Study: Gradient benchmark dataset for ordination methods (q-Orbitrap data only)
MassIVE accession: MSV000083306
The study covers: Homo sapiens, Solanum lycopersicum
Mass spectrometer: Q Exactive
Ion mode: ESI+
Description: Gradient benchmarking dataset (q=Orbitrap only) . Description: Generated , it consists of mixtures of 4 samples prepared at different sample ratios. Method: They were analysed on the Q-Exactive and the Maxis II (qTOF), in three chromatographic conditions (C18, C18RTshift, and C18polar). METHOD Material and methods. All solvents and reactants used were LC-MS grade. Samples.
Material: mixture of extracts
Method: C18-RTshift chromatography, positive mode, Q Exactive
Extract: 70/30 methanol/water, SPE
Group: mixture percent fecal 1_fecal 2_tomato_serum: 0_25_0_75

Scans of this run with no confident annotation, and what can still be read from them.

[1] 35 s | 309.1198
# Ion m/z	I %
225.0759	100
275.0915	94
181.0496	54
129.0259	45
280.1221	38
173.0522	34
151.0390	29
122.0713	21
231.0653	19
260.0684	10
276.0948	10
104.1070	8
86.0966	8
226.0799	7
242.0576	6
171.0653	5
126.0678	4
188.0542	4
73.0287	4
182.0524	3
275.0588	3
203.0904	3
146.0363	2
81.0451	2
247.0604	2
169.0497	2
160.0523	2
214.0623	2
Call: By mass alone: 122.0713 C6H8N3+, 104.1070 C5H14NO+, 86.0966 C5H12N+.

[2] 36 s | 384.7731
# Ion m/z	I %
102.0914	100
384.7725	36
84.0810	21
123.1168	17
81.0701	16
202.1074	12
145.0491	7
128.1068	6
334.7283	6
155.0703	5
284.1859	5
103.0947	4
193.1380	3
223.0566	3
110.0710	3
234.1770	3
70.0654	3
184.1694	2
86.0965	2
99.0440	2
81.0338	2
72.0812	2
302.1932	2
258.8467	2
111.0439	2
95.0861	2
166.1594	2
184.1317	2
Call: By mass alone: 128.1068 C7H14NO+, 123.1168 C9H15+, 102.0914 C5H12NO+, 84.0810 C5H10N+, 81.0701 C6H9+.

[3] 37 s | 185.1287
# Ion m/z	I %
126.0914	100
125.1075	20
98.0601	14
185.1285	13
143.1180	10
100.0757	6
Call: Likely N-[3-(2-oxopyrrolidin-1-yl)propyl]acetamide, CC(=O)NCCCN1CCCC1=O (C9H16N2O2, [M+H]+). Likely class: Pyrrolidines. Estimated probability 0.77.
Fragment ions: m/z 98.0601 C5H8NO+ (loss of C4H9NO); m/z 100.0757 C5H10NO+ (loss of C4H7NO); m/z 125.1075 C7H13N2+ (loss of C2H4O2); m/z 126.0914 C7H12NO+ (loss of C2H5NO); m/z 143.1180 C7H15N2O+ (loss of C2H2O); m/z 185.1285 C9H17N2O2+ (precursor)
Possible structures for C9H16N2O2 [M+H]+ (probability): N-[3-(2-oxopyrrolidin-1-yl)propyl]acetamide, CC(=O)NCCCN1CCCC1=O: 77%; not listed: 23%

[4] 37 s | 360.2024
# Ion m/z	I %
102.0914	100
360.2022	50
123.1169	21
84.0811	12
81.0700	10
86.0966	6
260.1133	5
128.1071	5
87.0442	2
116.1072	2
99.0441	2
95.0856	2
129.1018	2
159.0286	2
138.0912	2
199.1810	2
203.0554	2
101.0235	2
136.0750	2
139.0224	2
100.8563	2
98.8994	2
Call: Ion C17H30NO7+, likely [M+H]+ of C17H29NO7; structure open. Estimated probability 0.89.
Fragment ions: m/z 81.0700 C6H9+; m/z 84.0811 C5H10N+; m/z 86.0966 C5H12N+; m/z 102.0914 C5H12NO+; m/z 123.1169 C9H15+; m/z 128.1071 C7H14NO+; m/z 260.1133 C11H18NO6+ (loss of C6H12O); m/z 360.2022 C17H30NO7+ (precursor)
Possible structures for C17H29NO7 [M+H]+ (probability): CC1(C)CC(OC(=O)CC(CC(=O)O)C(=O)O)CC(C)(C)N1CCO (in silico): 13%; not listed: 87%

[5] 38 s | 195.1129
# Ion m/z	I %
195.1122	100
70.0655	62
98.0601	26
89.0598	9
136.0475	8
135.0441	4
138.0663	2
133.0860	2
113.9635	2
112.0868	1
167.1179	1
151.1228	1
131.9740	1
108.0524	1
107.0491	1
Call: Tentatively O=C1C2CCCN2C(=O)C2CCCN12 or a related isomer (C10H14N2O2, [M+H]+). Likely class: Carboxylic acids and derivatives. Estimated probability 0.61.
Fragment ions: m/z 70.0655 C4H8N+ (loss of C6H7NO2); m/z 98.0601 C5H8NO+ (loss of C5H7NO); m/z 135.0441 C8H7O2+ (loss of C2H8N2); m/z 195.1122 C10H15N2O2+ (precursor)
Possible structures for C10H14N2O2 [M+H]+ (probability): O=C1C2CCCN2C(=O)C2CCCN12: 61%; C=CCC1NC(=O)C2CCCN2C1=O: 4%; not listed: 35%

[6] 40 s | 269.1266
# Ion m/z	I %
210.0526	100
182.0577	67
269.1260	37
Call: Likely Hypaphorine, C[N+](C)(C)C(Cc1c[nH]c2ccccc12)C(=O)O (C14H18N2O2, [M+Na]+). Estimated probability 0.81.
Fragment ions: m/z 182.0577 C10H9NNaO+ (loss of C4H9NO); m/z 210.0526 C11H9NNaO2+ (loss of C3H9N); m/z 269.1260 C14H18N2NaO2+ (precursor)
Possible structures (probability): Hypaphorine, C[N+](C)(C)C(Cc1c[nH]c2ccccc12)C(=O)O as [M+Na]+: 81%; 3-(1H-indol-3-yl)-2-(propylamino)propanoic acid, CCCNC(Cc1c[nH]c2ccccc12)C(=O)O as [M+Na]+: 7%; not listed: 12%

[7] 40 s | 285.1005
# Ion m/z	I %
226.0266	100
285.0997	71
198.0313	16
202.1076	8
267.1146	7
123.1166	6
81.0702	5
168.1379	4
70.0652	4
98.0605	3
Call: Best ion formula, uncertain: C14H18KN2O2+. This ion alone may not settle the call. Estimated probability 0.83.
Fragment ions: m/z 70.0652 C4H8N+; m/z 81.0702 C6H9+; m/z 123.1166 C9H15+ (loss of C5H3KN2O2); m/z 198.0313 C10H9KNO+ (loss of C4H9NO); m/z 226.0266 C11H9KNO2+ (loss of C3H9N); m/z 285.0997 C14H18KN2O2+ (precursor)

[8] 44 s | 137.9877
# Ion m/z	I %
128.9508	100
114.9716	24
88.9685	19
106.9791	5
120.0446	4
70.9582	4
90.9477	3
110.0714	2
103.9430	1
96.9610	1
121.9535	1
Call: Likely inorganic or metal-containing ion. Estimated probability 0.80.

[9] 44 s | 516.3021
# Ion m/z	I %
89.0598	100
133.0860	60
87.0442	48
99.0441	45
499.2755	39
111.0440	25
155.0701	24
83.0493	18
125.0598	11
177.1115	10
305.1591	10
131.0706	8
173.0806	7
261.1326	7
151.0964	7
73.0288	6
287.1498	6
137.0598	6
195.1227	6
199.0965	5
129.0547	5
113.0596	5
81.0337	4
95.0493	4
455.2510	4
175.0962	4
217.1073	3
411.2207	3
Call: Best ion formula, uncertain: C22H46NO12+. Estimated probability 0.69.
Fragment ions: m/z 73.0288 C3H5O2+; m/z 81.0337 C5H5O+; m/z 83.0493 C5H7O+; m/z 87.0442 C4H7O2+; m/z 89.0598 C4H9O2+; m/z 99.0441 C5H7O2+; m/z 111.0440 C6H7O2+; m/z 113.0596 C6H9O2+; m/z 125.0598 C7H9O2+; m/z 129.0547 C6H9O3+; m/z 131.0706 C6H11O3+; m/z 133.0860 C6H13O3+; m/z 137.0598 C8H9O2+; m/z 151.0964 C6H15O4+; m/z 155.0701 C8H11O3+; m/z 173.0806 C8H13O4+; m/z 177.1115 C8H17O4+; m/z 195.1227 C8H19O5+; m/z 199.0965 C10H15O4+; m/z 261.1326 C12H21O6+; m/z 499.2755 C22H43O12+ (loss of NH3)
Possible structures for C22H42O12 [M+NH4]+ (probability): OCCOCCOCCOCCOC1COC2C(OCCOCCOCCOCCO)COC12: 28%; O=C(CCCCC(=O)OCCOCCOCCOCCO)OCCOCCOCCOCCO: 6%; OCCOCCOCCOCCOCCOC1COC2C(OCCOCCOCCO)COC12 (in silico): 3%; not listed: 63%

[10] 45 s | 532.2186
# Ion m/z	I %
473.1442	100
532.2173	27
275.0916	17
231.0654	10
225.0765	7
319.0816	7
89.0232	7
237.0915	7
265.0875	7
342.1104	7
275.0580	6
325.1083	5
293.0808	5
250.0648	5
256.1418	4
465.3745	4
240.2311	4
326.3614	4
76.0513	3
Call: Precursor loses C3H9N to 473.1442. By mass alone: 89.0232 C3H5O3+.

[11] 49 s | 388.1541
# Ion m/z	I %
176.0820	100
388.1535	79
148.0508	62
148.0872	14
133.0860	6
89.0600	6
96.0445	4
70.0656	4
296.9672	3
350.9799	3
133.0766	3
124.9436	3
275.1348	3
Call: Tentatively 4'-hydroxytrazodone, O=c1n(CCCN2CCN(c3ccc(O)c(Cl)c3)CC2)nc2ccccn12 (C19H22ClN5O2, [M+H]+). Likely class: Diazinanes. Estimated probability 0.62.
Fragment ions: m/z 148.0508 C7H6N3O+; m/z 148.0872 C8H10N3+; m/z 176.0820 C9H10N3O+; m/z 388.1535 C19H23ClN5O2+ (precursor)
Possible structures for C19H22ClN5O2 [M+H]+ (probability): 4'-hydroxytrazodone, O=c1n(CCCN2CCN(c3ccc(O)c(Cl)c3)CC2)nc2ccccn12: 62%; O=c1n(CCC[N+]2([O-])CCN(c3cccc(Cl)c3)CC2)nc2ccccn12: 4%; not listed: 34%

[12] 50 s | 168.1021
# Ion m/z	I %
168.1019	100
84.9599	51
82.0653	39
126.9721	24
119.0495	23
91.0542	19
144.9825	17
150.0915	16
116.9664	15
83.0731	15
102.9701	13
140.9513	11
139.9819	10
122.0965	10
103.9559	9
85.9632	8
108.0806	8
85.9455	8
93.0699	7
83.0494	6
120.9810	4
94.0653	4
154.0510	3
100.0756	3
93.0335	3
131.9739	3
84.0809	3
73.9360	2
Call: Ion formula C9H14NO2+; adduct and structure open.

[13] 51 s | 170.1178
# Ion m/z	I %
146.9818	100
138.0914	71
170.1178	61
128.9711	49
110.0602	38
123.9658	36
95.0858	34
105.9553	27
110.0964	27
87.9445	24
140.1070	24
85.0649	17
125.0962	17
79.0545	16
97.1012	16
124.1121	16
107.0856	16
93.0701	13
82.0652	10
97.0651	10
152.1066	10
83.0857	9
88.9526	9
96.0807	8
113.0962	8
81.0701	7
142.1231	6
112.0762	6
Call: Ion formula C9H16NO2+; adduct and structure open. Estimated probability 0.99.
Fragment ions: m/z 79.0545 C6H7+ (loss of C3H9NO2); m/z 81.0701 C6H9+ (loss of C3H7NO2); m/z 82.0652 C5H8N+ (loss of C4H8O2); m/z 83.0857 C6H11+ (loss of C3H5NO2); m/z 85.0649 C5H9O+ (loss of C4H7NO); m/z 93.0701 C7H9+ (loss of C2H7NO2); m/z 95.0858 C7H11+ (loss of C2H5NO2); m/z 96.0807 C6H10N+ (loss of C3H6O2); m/z 97.0651 C6H9O+ (loss of C3H7NO); m/z 97.1012 C7H13+ (loss of C2H3NO2); m/z 107.0856 C8H11+ (loss of CH5NO2); m/z 110.0602 C6H8NO+ (loss of C3H8O); m/z 110.0964 C7H12N+ (loss of C2H4O2); m/z 112.0762 C6H10NO+ (loss of C3H6O); m/z 113.0962 C7H13O+ (loss of C2H3NO); m/z 124.1121 C8H14N+ (loss of CH2O2); m/z 125.0962 C8H13O+ (loss of CH3NO); m/z 138.0914 C8H12NO+ (loss of CH4O); m/z 140.1070 C8H14NO+ (loss of CH2O); m/z 142.1231 C8H16NO+ (loss of CO); m/z 152.1066 C9H14NO+ (loss of H2O); m/z 170.1178 C9H16NO2+ (precursor)

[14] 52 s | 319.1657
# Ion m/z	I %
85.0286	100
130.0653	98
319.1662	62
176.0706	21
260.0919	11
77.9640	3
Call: Ion C17H23N2O4+, likely [M+H]+ of C17H22N2O4; structure open. Estimated probability 0.86.
Fragment ions: m/z 85.0286 C4H5O2+; m/z 130.0653 C9H8N+ (loss of C8H15NO4); m/z 176.0706 C10H10NO2+ (loss of C7H13NO2); m/z 260.0919 C14H14NO4+ (loss of C3H9N); m/z 319.1662 C17H23N2O4+ (precursor)
Possible structures for C17H22N2O4 [M+H]+ (probability): C[N+](C)(C)CC(CC(=O)[O-])OC(=O)Cc1c[nH]c2ccccc12: 48%; not listed: 52%

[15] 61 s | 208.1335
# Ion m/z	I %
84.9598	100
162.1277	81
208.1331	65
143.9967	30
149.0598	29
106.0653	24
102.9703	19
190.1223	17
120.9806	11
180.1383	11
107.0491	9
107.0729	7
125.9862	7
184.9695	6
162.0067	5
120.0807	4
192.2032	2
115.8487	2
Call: Best ion formula, uncertain: C12H18NO2+. This spectrum alone may not be enough to confirm it. Estimated probability 0.84.
Fragment ions: m/z 106.0653 C7H8N+ (loss of C5H10O2); m/z 107.0491 C7H7O+ (loss of C5H11NO); m/z 120.0807 C8H10N+ (loss of C4H8O2); m/z 149.0598 C9H9O2+ (loss of C3H9N); m/z 162.1277 C11H16N+ (loss of CH2O2); m/z 180.1383 C11H18NO+ (loss of CO); m/z 190.1223 C12H16NO+ (loss of H2O); m/z 208.1331 C12H18NO2+ (precursor)

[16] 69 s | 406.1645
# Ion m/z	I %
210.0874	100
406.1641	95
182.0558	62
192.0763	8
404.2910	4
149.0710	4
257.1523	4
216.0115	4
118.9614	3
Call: Best ion formula, uncertain: C19H25ClN5O3+. Estimated probability 0.57.
Fragment ions: m/z 182.0558 C7H8N3O3+; m/z 192.0763 C9H10N3O2+; m/z 210.0874 C9H12N3O3+ (loss of C10H13ClN2); m/z 406.1641 C19H25ClN5O3+ (precursor)

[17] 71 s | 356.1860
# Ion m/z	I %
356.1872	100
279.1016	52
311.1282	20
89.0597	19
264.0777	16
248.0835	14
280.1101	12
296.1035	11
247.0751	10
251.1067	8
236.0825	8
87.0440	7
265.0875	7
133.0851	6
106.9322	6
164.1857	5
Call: [M]+ of C21H26NO4; probably N-Methylcorydine, COc1cc2c3c(c1O)-c1c(ccc(OC)c1OC)CC3[N+](C)(C)CC2 or a near isomer. Likely class: Aporphines. Estimated probability 0.88.
Fragment ions: m/z 87.0440 C4H7O2+; m/z 236.0825 C16H12O2+•; m/z 251.1067 C17H15O2+ (loss of C4H11NO2); m/z 279.1016 C18H15O3+ (loss of C3H11NO); m/z 280.1101 C18H16O3+•; m/z 296.1035 C18H16O4+•; m/z 311.1282 C19H19O4+ (loss of C2H7N); m/z 356.1872 C21H26NO4+ (precursor)
Possible structures for C21H26NO4 [M]+ (probability): Xanthoplanine, COc1cc2c(cc1O)CC1c3c(cc(OC)c(OC)c3-2)CC[N+]1(C)C: 21%; Menisperine, COc1ccc2c(c1O)-c1c(OC)c(OC)cc3c1C(C2)[N+](C)(C)CC3: 9%; N-Methylcorydine, COc1cc2c3c(c1O)-c1c(ccc(OC)c1OC)CC3[N+](C)(C)CC2: 9%; COc1cc2c(cc1OC)-c1c(O)c(OC)cc3c1C(C2)[N+](C)(C)CC3: 5%; COc1cc2c(cc1O)-c1c(OC)c(OC)cc3c1C(C2)[N+](C)(C)CC3: 3%; not listed: 53%

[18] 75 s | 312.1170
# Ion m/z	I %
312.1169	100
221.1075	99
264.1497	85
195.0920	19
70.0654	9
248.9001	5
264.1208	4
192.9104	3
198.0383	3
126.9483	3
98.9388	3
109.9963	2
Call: Likely 6-piperazin-1-ylbenzo[b][1,4]benzothiazepine 11-oxide, O=S1c2ccccc2N=C(N2CCNCC2)c2ccccc21 (C17H17N3OS, [M+H]+). Likely class: Benzothiazepines. Estimated probability 0.76.
Fragment ions: m/z 70.0654 C4H8N+; m/z 195.0920 C13H11N2+ (loss of C4H7NOS); m/z 221.1075 C15H13N2+ (loss of C2H5NOS); m/z 264.1497 C17H18N3+ (loss of OS); m/z 312.1169 C17H18N3OS+ (precursor)
Possible structures for C17H17N3OS [M+H]+ (probability): 6-piperazin-1-ylbenzo[b][1,4]benzothiazepine 11-oxide, O=S1c2ccccc2N=C(N2CCNCC2)c2ccccc21: 76%; not listed: 24%

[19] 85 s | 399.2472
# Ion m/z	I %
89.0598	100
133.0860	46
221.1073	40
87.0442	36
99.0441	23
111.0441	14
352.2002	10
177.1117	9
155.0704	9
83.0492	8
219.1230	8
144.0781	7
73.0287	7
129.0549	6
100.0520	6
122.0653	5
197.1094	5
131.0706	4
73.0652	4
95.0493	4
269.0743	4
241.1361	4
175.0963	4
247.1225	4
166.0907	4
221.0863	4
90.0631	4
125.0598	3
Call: By mass alone: 155.0704 C8H11O3+, 133.0860 C6H13O3+, 129.0549 C6H9O3+, 111.0441 C6H7O2+, 99.0441 C5H7O2+, 89.0598 C4H9O2+, 87.0442 C4H7O2+, 83.0492 C5H7O+, 73.0287 C3H5O2+.
